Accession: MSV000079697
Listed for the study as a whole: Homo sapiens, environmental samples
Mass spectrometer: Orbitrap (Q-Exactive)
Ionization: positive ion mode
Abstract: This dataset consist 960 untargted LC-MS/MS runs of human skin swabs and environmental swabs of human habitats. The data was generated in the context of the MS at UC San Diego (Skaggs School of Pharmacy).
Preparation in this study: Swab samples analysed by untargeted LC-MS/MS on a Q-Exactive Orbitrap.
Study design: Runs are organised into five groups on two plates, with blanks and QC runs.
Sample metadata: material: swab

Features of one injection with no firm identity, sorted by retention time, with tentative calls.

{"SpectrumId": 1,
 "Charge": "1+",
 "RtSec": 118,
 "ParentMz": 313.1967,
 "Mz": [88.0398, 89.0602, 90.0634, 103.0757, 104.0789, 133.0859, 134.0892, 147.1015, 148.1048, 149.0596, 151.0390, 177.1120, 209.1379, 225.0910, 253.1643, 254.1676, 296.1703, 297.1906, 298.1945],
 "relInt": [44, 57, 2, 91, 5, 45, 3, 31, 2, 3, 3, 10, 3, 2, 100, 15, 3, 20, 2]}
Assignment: Tentative composition C12H29N2O7+. Another ion of the same compound would help confirm this. Estimated probability 0.67.
Annotated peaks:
  88.0398: C3H6NO2+
  89.0602: C4H9O2+
  103.0757: C5H11O2+
  147.1015: C7H15O3+ (loss of C5H14N2O4)
  177.1120: C8H17O4+ (loss of C4H12N2O3)
  253.1643: C11H25O6+ (loss of CH4N2O)

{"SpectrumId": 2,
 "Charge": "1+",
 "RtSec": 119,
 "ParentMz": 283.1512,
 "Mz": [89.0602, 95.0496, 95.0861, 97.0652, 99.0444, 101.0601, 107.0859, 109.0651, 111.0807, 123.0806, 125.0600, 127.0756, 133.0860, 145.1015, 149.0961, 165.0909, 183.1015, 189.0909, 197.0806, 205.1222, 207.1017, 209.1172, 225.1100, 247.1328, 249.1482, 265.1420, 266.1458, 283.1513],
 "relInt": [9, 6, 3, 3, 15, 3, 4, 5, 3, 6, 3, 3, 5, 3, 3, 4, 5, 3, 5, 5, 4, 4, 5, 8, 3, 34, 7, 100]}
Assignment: Ion C13H24NaO5+, likely [M+Na]+ of C13H24O5; structure open. This scan alone may not settle the call. Estimated probability 0.78.
Annotated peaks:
  89.0602: C4H9O2+ (loss of C9H15NaO3)
  95.0496: C6H7O+ (loss of C7H17NaO4)
  95.0861: C7H11+ (loss of C6H13NaO5)
  97.0652: C6H9O+ (loss of C7H15NaO4)
  99.0444: C5H7O2+ (loss of C8H17NaO3)
  101.0601: C5H9O2+ (loss of C8H15NaO3)
  107.0859: C8H11+ (loss of C5H13NaO5)
  109.0651: C7H9O+ (loss of C6H15NaO4)
  111.0807: C7H11O+ (loss of C6H13NaO4)
  125.0600: C7H9O2+ (loss of C6H15NaO3)
  127.0756: C7H11O2+ (loss of C6H13NaO3)
  145.1015: C11H13+ (loss of C2H11NaO5)
  149.0961: C10H13O+ (loss of C3H11NaO4)
  165.0909: C10H13O2+ (loss of C3H11NaO3)
  183.1015: C10H15O3+ (loss of C3H9NaO2)
  205.1222: C13H17O2+ (loss of H7NaO3)
  209.1172: C12H17O3+ (loss of CH7NaO2)
  225.1100: C10H18NaO4+ (loss of C3H6O)
  265.1420: C13H22NaO4+ (loss of H2O)
  283.1513: precursor

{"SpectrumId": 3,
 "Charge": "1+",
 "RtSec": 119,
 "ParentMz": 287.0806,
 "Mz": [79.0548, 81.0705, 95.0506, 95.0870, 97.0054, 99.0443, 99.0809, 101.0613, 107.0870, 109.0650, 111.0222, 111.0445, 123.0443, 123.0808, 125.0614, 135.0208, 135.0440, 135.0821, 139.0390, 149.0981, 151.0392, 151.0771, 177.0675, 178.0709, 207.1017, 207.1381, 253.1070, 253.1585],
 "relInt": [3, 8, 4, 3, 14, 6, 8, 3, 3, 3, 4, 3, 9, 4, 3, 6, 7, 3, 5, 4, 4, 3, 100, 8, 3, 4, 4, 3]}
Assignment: Ion C9H21O6P2+, likely [M+H]+ of C9H20O6P2; structure open. Estimated probability 0.75.
Structure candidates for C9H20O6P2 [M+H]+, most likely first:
  CCC1(COP(C)(=O)OC)COP(C)(=O)OC1 (38%)
  CCC1(COP(C)(=O)CO)COP(C)(=O)OC1 (10%)
  COP1(=O)OC(C)(P(=O)(OC)OC)CC1(C)C (5%)
  something else (47%)
Annotated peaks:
  81.0705: C6H9+
  97.0054: CH6O3P+ (loss of C8H15O3P)
  99.0443: C5H7O2+ (loss of C4H14O4P2)
  99.0809: C6H11O+ (loss of C3H10O5P2)
  123.0443: C7H7O2+ (loss of C2H14O4P2)
  135.0208: C4H8O3P+ (loss of C5H13O3P)
  135.0440: C8H7O2+ (loss of CH14O4P2)
  139.0390: C7H7O3+ (loss of C2H14O3P2)
  177.0675: C7H14O3P+ (loss of C2H7O3P)

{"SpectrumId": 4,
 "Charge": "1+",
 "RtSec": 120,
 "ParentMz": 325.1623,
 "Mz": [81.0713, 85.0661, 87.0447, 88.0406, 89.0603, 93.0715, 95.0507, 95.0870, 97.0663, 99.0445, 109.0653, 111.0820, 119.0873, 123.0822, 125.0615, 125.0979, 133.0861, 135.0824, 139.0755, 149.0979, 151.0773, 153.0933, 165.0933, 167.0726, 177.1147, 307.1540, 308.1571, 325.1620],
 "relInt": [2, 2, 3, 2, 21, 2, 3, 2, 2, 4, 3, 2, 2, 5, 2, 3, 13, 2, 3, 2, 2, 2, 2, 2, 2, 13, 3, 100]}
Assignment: Tentative composition C15H26NaO6+. Estimated probability 0.56.
Annotated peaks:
  87.0447: C4H7O2+
  89.0603: C4H9O2+
  99.0445: C5H7O2+
  109.0653: C7H9O+
  139.0755: C8H11O2+ (loss of C7H15NaO4)
  325.1620: precursor

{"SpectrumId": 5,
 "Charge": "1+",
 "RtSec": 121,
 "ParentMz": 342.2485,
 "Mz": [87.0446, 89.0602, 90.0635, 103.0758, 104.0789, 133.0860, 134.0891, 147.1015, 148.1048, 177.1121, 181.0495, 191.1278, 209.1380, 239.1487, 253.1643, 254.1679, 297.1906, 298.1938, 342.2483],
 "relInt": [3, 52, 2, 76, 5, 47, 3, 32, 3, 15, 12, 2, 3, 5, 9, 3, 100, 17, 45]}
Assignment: Ion C15H36NO7+, likely [M+NH4]+ of C15H32O7; structure open. This scan alone may not settle the call. Estimated probability 0.75.
Annotated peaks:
  89.0602: C4H9O2+
  103.0758: C5H11O2+
  147.1015: C7H15O3+ (loss of C8H21NO4)
  177.1121: C8H17O4+ (loss of C7H19NO3)
  239.1487: C10H23O6+ (loss of C5H13NO)
  253.1643: C11H25O6+ (loss of C4H11NO)
  297.1906: C13H29O7+ (loss of C2H7N)
  342.2483: precursor

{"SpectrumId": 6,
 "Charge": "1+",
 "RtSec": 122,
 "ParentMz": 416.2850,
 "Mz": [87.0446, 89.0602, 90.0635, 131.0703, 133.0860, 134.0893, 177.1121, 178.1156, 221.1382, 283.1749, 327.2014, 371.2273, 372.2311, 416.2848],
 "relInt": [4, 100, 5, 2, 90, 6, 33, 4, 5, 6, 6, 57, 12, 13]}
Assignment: Ion C18H42NO9+, likely [M+NH4]+ of C18H38O9; structure open. Class: Organooxygen compounds. Estimated probability 0.84.
Structure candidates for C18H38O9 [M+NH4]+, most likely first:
  3,6,9,12,15,18,21,24-octaoxahexacosan-1-ol, CCOCCOCCOCCOCCOCCOCCOCCOCCO (41%)
  something else (59%)
Annotated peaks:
  87.0446: C4H7O2+
  89.0602: C4H9O2+
  177.1121: C8H17O4+
  221.1382: C10H21O5+ (loss of C8H21NO4)
  283.1749: C12H27O7+ (loss of C6H15NO2)
  327.2014: C14H31O8+ (loss of C4H11NO)
  371.2273: C16H35O9+ (loss of C2H7N)
  416.2848: precursor

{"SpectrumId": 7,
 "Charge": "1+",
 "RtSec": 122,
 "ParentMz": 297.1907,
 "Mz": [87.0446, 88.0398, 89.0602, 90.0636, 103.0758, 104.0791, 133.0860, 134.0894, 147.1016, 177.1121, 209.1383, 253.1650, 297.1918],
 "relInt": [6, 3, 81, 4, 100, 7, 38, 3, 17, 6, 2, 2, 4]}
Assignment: [M+H]+ of C13H28O7, probably hexaethylene glycol monomethyl ether, COCCOCCOCCOCCOCCOCCO. Estimated probability 0.77.
Structure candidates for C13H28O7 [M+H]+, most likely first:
  hexaethylene glycol monomethyl ether, COCCOCCOCCOCCOCCOCCO (77%)
  something else (23%)
Annotated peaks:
  87.0446: C4H7O2+
  89.0602: C4H9O2+
  103.0758: C5H11O2+ (*CCOCCOC)
  147.1016: C7H15O3+ (*CCOCCOCCOC)
  177.1121: C8H17O4+ (loss of C5H12O3)
  297.1918: precursor

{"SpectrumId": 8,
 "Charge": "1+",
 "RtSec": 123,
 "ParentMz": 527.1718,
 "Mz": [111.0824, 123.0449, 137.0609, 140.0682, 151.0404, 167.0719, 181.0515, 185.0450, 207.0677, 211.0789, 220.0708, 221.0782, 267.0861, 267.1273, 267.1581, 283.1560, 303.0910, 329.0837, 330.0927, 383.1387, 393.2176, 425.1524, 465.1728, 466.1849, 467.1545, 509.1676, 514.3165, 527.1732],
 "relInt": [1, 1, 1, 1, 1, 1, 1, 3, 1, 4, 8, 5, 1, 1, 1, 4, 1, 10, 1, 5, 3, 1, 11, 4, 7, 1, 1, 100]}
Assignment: Ion C22H32NaO13+, likely [M+Na]+ of C22H32O13; structure open. Estimated probability 0.80.
Annotated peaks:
  123.0449: C7H7O2+
  185.0450: C8H9O5+
  220.0708: C10H13NaO4+•
  221.0782: C10H14NaO4+
  267.0861: C13H15O6+
  303.0910: C9H19O11+
  329.0837: C12H18NaO9+ (loss of C10H14O4)
  465.1728: C21H30NaO10+ (loss of CH2O3)
  527.1732: precursor

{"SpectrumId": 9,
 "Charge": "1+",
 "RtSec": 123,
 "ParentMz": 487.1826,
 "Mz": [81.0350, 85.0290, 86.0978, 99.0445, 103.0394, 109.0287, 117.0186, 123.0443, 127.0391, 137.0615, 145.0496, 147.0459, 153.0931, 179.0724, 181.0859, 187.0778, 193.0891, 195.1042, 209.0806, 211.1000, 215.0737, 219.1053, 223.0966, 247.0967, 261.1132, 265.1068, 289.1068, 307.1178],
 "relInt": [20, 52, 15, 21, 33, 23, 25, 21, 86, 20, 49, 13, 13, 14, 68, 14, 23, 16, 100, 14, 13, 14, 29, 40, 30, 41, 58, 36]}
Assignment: Low-mass fragments fit 127.0391 C6H7O3+, 123.0443 C7H7O2+, 109.0287 C6H5O2+, 103.0394 C4H7O3+, 99.0445 C5H7O2+, 85.0290 C4H5O2+. Tentative formulas, best first: C23H27N4O8+ 0.16.

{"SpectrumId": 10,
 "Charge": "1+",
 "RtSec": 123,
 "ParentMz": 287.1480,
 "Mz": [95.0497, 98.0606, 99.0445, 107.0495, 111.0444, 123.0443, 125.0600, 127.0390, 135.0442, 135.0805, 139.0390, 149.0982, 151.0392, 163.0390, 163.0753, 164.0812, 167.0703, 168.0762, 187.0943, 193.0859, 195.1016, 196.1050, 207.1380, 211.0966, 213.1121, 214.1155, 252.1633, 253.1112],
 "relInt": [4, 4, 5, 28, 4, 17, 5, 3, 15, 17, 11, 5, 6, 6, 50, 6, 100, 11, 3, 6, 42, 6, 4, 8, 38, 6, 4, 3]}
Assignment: Ion C14H23O6+, likely [M+H]+ of C14H22O6; structure open. Estimated probability 0.88.
Structure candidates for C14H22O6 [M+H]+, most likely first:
  COc1cc(CCCO)cc(OC)c1OC(CO)CO (14%)
  something else (86%)
Annotated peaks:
  95.0497: C6H7O+ (loss of C8H16O5)
  99.0445: C5H7O2+ (loss of C9H16O4)
  107.0495: C7H7O+ (loss of C7H16O5)
  123.0443: C7H7O2+ (loss of C7H16O4)
  125.0600: C7H9O2+ (loss of C7H14O4)
  135.0442: C8H7O2+ (loss of C6H16O4)
  139.0390: C7H7O3+ (loss of C7H16O3)
  151.0392: C8H7O3+ (loss of C6H16O3)
  167.0703: C9H11O3+ (loss of C5H12O3)
  193.0859: C11H13O3+ (loss of C3H10O3)
  195.1016: C11H15O3+ (loss of C3H8O3)
  211.0966: C11H15O4+ (loss of C3H8O2)
  213.1121: C11H17O4+ (loss of C3H6O2)

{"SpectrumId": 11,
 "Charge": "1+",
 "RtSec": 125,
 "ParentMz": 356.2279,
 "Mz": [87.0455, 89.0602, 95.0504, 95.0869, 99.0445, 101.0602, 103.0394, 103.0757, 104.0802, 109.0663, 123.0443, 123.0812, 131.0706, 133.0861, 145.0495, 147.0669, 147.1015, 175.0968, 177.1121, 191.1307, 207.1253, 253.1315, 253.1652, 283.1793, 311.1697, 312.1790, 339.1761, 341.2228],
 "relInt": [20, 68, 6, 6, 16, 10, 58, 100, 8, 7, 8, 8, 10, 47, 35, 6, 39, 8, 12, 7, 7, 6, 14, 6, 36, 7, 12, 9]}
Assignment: Mass differences fit C2H7N to 311.1697. Tentative formulas, best first: C15H34NO8+ 0.76. If C15H34NO8+: fragments: 311.1697 C13H27O8+, 253.1652 C11H25O6+, 177.1121 C8H17O4+, 175.0968 C8H15O4+, 147.1015 C7H15O3+, 145.0495 C6H9O4+, 131.0706 C6H11O3+, 123.0443 C7H7O2+, 103.0757 C5H11O2+, 103.0394 C4H7O3+, 101.0602 C5H9O2+, 99.0445 C5H7O2+, 89.0602 C4H9O2+.

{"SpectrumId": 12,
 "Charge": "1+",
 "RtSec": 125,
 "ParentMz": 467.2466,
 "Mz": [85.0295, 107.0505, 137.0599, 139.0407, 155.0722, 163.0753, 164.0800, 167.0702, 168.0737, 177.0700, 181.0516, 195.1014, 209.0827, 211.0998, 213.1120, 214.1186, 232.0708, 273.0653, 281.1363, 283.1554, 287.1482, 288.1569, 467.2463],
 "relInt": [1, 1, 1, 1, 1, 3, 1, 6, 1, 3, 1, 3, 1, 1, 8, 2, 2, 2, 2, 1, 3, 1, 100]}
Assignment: Ion C19H40NaO11+, likely [M+Na]+ of C19H40O11; structure open. Class: Glycerolipids. Another ion of the same compound would help confirm this. Estimated probability 0.88.
Annotated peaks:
  137.0599: C8H9O2+
  163.0753: C10H11O2+
  167.0702: C9H11O3+
  177.0700: C14H9+
  195.1014: C11H15O3+
  213.1120: C11H17O4+
  287.1482: C12H24NaO6+ (loss of C7H16O5)
  467.2463: precursor

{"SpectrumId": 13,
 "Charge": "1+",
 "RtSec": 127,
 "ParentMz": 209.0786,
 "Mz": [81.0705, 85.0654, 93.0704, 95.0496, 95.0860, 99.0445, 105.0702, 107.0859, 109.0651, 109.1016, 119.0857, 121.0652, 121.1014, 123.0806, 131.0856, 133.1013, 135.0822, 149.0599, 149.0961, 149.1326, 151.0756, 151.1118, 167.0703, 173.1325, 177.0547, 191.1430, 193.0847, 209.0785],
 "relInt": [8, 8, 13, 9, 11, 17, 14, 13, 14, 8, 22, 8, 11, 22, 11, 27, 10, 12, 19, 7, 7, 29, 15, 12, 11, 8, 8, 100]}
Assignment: Low-mass fragments fit 109.1016 C8H13+, 109.0651 C7H9O+, 107.0859 C8H11+, 99.0445 C5H7O2+, 95.0860 C7H11+, 95.0496 C6H7O+, 93.0704 C7H9+, 85.0654 C5H9O+, 81.0705 C6H9+.

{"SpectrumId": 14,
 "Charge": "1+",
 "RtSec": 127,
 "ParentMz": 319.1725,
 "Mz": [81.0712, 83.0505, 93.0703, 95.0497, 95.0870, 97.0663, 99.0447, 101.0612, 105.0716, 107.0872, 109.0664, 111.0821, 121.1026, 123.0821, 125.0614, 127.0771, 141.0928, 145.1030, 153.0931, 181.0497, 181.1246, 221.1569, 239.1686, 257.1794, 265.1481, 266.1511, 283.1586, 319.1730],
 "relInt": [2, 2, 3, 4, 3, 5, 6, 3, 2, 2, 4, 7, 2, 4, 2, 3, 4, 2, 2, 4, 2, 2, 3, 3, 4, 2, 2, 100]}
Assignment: Ion formula C13H28NaO7+; adduct and structure open. Another ion of the same compound would help confirm this.

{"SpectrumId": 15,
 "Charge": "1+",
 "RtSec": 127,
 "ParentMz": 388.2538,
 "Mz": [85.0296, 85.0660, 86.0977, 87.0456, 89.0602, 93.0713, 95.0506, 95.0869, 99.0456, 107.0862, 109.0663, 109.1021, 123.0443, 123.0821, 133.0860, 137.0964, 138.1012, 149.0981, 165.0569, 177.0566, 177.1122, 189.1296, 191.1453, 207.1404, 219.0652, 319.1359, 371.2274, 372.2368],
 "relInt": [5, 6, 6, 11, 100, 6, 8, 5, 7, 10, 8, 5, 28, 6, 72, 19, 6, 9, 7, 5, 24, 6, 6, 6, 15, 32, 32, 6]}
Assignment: [M+NH4]+ of C16H34O9, probably Octaethylene glycol, OCCOCCOCCOCCOCCOCCOCCOCCO. Estimated probability 0.83.
Structure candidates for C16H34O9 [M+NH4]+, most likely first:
  Octaethylene glycol, OCCOCCOCCOCCOCCOCCOCCOCCO (83%)
  something else (17%)
Annotated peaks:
  89.0602: C4H9O2+ (*CCOCCO)
  107.0862: C8H11+
  109.1021: C8H13+
  123.0443: C7H7O2+
  137.0964: C9H13O+
  177.1122: C8H17O4+ (*CCOCCOCCOCCO)
  371.2274: C16H35O9+ (loss of NH3)

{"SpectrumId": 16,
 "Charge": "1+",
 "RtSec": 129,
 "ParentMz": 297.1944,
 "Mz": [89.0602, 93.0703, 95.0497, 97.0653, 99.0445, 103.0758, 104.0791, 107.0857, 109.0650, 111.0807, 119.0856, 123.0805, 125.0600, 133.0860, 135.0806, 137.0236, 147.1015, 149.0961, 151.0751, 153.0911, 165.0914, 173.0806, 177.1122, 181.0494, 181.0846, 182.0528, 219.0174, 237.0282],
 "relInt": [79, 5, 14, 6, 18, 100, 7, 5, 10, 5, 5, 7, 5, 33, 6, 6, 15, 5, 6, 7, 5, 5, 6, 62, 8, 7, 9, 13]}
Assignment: Low-mass fragments fit 109.0650 C7H9O+, 107.0857 C8H11+, 103.0758 C5H11O2+, 97.0653 C6H9O+, 95.0497 C6H7O+, 89.0602 C4H9O2+. Commonly read as 89.0602 (polyethylene glycol unit), though other structures fit.

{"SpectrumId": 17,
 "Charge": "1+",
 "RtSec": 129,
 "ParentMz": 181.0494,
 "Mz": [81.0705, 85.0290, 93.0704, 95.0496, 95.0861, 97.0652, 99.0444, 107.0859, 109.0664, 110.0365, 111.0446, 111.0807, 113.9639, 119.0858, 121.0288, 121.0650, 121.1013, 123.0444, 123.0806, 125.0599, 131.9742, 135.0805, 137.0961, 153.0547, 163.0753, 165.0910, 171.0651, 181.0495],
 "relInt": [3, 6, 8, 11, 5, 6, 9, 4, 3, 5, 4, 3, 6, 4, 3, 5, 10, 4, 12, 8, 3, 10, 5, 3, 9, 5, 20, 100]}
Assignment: Ion formula C9H9O4+; adduct and structure open.

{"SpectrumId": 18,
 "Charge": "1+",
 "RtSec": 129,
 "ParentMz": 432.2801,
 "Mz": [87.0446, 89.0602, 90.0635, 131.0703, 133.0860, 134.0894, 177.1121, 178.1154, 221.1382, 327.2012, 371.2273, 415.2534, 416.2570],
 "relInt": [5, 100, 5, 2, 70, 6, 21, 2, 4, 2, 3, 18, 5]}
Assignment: [M+NH4]+ of C18H38O10, probably Nonaethylene glycol, OCCOCCOCCOCCOCCOCCOCCOCCOCCO. Class: Organooxygen compounds. Estimated probability 0.88.
Structure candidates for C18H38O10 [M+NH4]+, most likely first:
  Nonaethylene glycol, OCCOCCOCCOCCOCCOCCOCCOCCOCCO (88%)
  something else (12%)
Annotated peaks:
  87.0446: C4H7O2+
  89.0602: C4H9O2+ (*CCOCCO)
  177.1121: C8H17O4+ (*CCOCCOCCOCCO)
  221.1382: C10H21O5+ (*CCOCCOCCOCCOCCO)
  415.2534: C18H39O10+ (loss of NH3)

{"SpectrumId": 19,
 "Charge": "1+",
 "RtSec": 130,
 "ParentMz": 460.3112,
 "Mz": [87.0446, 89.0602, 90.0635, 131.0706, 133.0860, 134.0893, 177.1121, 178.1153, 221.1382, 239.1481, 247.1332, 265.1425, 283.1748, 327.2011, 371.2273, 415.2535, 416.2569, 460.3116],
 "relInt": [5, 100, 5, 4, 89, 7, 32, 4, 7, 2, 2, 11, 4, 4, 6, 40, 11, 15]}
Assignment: [M+NH4]+ of C20H42O10; best candidate, uncertain: PEG-10EO, CCOCCOCCOCCOCCOCCOCCOCCOCCOCCO. Estimated probability 0.55.
Structure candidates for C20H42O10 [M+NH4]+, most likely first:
  PEG-10EO, CCOCCOCCOCCOCCOCCOCCOCCOCCOCCO (55%)
  something else (45%)
Annotated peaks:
  87.0446: C4H7O2+
  89.0602: C4H9O2+
  177.1121: C8H17O4+
  221.1382: C10H21O5+
  283.1748: C12H27O7+ (loss of C8H19NO3)
  371.2273: C16H35O9+ (loss of C4H11NO)
  415.2535: C18H39O10+ (loss of C2H7N)
  460.3116: precursor
